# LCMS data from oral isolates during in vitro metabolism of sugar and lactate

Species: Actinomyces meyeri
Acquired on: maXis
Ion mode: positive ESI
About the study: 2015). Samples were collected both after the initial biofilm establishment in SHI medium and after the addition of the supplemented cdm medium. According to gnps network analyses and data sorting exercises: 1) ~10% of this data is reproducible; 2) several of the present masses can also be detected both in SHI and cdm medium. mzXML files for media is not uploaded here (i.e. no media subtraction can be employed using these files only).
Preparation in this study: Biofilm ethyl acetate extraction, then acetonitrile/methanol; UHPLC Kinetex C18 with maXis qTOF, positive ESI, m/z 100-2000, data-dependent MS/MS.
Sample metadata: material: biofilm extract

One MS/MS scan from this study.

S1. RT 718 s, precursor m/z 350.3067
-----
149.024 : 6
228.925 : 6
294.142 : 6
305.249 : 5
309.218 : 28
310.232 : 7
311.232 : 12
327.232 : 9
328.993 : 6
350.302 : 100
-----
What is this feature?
Precursor loses C2H7N to 305.249. Best ion formula, uncertain: C20H41NNaO2+. Another ion of the same compound would help confirm this.
